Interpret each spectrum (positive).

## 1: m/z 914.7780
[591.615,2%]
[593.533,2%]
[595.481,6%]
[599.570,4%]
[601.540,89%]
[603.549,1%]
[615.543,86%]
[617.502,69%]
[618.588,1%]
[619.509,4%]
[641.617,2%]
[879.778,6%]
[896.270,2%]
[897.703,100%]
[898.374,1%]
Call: Ion formula C57H104NO7+; adduct and structure open. Class: Glycerolipids. A better scan would help confirm this. Estimated probability 0.96. Eluted at 25.2 min.
Assigned peaks: 617.502 = C38H67NO5+•; 601.540 = C36H73O6+

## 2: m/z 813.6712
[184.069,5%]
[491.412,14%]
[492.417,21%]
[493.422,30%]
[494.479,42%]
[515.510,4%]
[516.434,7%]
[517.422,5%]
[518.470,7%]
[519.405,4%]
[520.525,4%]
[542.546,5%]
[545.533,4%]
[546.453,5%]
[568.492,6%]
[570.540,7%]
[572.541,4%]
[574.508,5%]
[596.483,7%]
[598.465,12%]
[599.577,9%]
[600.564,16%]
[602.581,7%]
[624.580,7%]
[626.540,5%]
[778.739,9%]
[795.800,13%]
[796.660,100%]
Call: Tentative composition C50H89N2O6+. This ion alone may not settle the call. Eluted at 25.2 min.

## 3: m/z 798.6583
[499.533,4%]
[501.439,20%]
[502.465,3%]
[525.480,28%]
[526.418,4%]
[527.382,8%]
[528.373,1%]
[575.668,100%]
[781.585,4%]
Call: Ion formula C50H88NO6+; adduct and structure open. A better scan would help confirm this. Some main peaks are unassigned, so the spectrum may be mixed. Eluted at 25.3 min.

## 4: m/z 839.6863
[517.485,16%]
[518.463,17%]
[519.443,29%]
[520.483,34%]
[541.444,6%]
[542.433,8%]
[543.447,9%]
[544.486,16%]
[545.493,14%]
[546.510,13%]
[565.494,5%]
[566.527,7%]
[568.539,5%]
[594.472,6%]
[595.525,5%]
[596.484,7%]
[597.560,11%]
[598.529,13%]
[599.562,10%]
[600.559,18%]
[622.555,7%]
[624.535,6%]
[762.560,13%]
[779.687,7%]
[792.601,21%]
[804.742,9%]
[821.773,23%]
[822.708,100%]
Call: Tentative composition C52H91N2O6+. This ion alone may not settle the call. Estimated probability 0.89. Eluted at 25.3 min.
Assigned peaks: 624.535 = C41H70NO3+; 622.555 = C42H72NO2+; 600.559 = C39H72N2O2+•; 599.562 = C37H75O5+; 597.560 = C41H73O2+; 594.472 = C35H64NO6+; 566.527 = C39H68NO+; 565.494 = C34H65N2O4+; 546.510 = C32H68NO5+; 545.493 = C36H65O3+; 544.486 = C39H62N+; 541.444 = C32H61O6+; 519.443 = C36H57NO+•; 517.485 = C34H63NO2+•

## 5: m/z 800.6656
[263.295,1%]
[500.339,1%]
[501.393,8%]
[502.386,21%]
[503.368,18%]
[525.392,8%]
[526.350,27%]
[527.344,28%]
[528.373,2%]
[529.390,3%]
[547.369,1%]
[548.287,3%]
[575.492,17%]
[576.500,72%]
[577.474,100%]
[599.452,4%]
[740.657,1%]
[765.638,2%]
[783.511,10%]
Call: Tentative composition C50H88NO6+. The selected precursor is its M+2 isotope peak. Eluted at 25.3 min.

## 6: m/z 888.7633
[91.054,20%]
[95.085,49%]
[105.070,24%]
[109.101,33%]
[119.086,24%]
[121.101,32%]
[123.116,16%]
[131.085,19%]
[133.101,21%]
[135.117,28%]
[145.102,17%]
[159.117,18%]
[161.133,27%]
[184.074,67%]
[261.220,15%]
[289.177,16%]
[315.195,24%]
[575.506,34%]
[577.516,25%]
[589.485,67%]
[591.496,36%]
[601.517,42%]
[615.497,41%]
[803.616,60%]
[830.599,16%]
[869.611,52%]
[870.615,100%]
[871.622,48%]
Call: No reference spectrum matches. No formula scored well. By mass alone: 161.133 C12H17+, 159.117 C12H15+, 135.117 C10H15+, 133.101 C10H13+, 131.085 C10H11+, 123.116 C9H15+, 121.101 C9H13+, 119.086 C9H11+, 109.101 C8H13+, 105.070 C8H9+, 95.085 C7H11+, 91.054 C7H7+. Eluted at 25.3 min.

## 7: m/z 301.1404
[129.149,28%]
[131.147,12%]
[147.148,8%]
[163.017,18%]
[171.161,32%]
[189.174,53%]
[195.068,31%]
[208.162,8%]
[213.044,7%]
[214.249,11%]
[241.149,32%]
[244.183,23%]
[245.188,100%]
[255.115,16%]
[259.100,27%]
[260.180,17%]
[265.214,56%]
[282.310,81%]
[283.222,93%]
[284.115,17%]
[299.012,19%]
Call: Tentative composition C16H22NaO4+. A better scan would help confirm this. Some main peaks are unassigned, so the spectrum may be mixed. Eluted at 25.5 min.

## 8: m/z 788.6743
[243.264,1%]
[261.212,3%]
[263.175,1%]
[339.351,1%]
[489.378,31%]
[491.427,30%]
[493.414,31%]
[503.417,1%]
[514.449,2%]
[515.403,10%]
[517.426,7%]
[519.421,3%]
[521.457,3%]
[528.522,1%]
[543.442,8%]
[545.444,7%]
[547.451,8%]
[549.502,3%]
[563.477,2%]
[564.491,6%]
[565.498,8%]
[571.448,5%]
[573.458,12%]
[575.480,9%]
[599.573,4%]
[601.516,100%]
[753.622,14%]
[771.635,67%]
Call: Tentative composition C49H90NO6+. Eluted at 25.5 min.

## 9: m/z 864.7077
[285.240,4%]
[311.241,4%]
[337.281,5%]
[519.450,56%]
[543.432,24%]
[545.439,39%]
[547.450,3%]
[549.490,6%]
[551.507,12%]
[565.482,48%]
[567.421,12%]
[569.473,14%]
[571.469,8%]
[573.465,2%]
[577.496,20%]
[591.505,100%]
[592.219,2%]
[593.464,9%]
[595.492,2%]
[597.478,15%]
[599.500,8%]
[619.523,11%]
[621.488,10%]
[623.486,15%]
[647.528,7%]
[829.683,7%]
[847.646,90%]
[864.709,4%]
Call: Ion formula C55H94NO6+; adduct and structure open. A better scan would help confirm this. Eluted at 25.6 min.

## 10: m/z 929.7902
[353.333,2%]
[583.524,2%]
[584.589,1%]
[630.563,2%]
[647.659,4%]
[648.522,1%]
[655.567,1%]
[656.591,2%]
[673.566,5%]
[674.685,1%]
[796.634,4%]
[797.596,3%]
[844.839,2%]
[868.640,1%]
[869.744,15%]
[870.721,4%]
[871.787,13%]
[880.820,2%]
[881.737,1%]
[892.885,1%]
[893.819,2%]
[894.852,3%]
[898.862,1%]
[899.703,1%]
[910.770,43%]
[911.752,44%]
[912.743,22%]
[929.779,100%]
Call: Tentative composition C57H105N2O7+. This ion alone may not settle the call. Estimated probability 0.71. Eluted at 25.6 min.
Assigned peaks: 910.770 = C57H102N2O6+•; 871.787 = C55H103N2O5+; 870.721 = C54H96NO7+; 869.744 = C55H99NO6+•; 673.566 = C42H75NO5+•

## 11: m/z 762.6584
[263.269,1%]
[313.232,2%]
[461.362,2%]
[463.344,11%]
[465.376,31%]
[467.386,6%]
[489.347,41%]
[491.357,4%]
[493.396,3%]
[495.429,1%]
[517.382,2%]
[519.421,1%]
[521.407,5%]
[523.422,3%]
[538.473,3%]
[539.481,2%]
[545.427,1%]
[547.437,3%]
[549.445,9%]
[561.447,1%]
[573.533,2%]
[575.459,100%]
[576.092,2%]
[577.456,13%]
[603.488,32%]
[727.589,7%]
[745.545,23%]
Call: Tentative composition C47H88NO6+. A better scan would help confirm this. Eluted at 25.6 min.

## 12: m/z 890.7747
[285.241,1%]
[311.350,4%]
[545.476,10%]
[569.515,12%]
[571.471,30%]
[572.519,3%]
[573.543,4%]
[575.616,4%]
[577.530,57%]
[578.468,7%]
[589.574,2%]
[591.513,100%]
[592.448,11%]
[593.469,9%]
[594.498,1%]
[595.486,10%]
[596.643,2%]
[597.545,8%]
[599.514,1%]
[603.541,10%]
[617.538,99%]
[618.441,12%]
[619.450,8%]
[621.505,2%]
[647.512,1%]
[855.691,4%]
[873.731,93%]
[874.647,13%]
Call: Tentative composition C55H104NO7+. A better scan would help confirm this. Eluted at 25.6 min.

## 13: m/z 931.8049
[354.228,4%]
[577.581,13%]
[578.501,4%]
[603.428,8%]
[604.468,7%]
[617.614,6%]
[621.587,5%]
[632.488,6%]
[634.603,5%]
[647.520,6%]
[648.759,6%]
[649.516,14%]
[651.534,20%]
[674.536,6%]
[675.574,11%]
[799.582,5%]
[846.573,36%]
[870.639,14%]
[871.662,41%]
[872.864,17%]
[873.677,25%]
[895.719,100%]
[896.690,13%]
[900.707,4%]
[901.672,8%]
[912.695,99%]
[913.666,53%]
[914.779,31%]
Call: Tentative composition C57H107N2O7+. This ion alone may not settle the call. Eluted at 25.7 min.

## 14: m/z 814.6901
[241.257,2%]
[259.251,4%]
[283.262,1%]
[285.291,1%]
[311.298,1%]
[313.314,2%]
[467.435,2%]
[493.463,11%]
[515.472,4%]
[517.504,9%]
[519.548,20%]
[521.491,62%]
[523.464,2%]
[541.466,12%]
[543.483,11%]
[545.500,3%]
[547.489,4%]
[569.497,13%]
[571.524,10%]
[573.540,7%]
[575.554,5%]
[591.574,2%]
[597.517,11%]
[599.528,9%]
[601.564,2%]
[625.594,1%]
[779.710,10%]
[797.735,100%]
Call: Tentative composition C51H92NO6+. Eluted at 25.7 min.

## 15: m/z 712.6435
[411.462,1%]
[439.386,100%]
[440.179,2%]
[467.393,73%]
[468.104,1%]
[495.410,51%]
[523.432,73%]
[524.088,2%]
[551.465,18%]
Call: Tentative composition C43H86NO6+. Eluted at 25.8 min.

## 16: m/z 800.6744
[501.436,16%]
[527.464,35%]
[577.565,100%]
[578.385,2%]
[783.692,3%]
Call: Ion formula C50H90NO6+; adduct and structure open. A better scan would help confirm this. Eluted at 25.9 min.

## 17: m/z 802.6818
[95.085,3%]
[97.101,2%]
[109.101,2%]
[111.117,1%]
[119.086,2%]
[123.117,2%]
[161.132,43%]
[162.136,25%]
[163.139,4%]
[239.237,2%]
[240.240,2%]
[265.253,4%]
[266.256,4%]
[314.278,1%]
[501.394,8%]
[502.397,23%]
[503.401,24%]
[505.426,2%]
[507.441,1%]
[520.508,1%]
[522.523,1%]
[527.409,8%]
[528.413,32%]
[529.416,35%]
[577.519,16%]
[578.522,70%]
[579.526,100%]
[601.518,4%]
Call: Tentative composition C50H90NO6+. The selected precursor is its M+2 isotope peak. Eluted at 25.9 min.

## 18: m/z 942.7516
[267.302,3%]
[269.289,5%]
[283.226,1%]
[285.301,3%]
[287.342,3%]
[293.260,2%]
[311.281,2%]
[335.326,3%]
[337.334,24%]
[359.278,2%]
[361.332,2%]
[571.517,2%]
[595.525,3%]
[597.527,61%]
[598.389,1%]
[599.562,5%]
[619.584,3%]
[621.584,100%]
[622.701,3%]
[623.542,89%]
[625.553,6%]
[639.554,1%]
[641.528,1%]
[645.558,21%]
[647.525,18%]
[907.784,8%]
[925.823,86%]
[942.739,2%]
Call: Tentative composition C61H100NO6+. Estimated probability 0.71. Eluted at 25.9 min.
Assigned peaks: 647.525 = C40H71O6+; 645.558 = C45H73O2+; 625.553 = C42H73O3+; 599.562 = C37H75O5+; 597.527 = C43H67N+•

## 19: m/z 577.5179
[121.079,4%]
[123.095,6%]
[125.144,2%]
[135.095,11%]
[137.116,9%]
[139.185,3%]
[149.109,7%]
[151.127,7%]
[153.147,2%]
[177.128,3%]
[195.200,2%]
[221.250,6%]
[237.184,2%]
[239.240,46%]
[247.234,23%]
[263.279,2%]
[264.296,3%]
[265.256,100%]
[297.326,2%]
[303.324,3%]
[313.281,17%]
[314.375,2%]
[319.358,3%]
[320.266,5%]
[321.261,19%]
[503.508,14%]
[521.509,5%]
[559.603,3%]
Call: Ion formula C37H69O4+; adduct and structure open. A better scan would help confirm this. Some main peaks are unassigned, so the spectrum may be mixed. Eluted at 25.9 min.

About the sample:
Source: Homo sapiens
This injection: material: plasma; method: LC-MS positive mode, Orbitrap Velos, CSH column; extract: modified Folch chloroform/methanol
Dataset: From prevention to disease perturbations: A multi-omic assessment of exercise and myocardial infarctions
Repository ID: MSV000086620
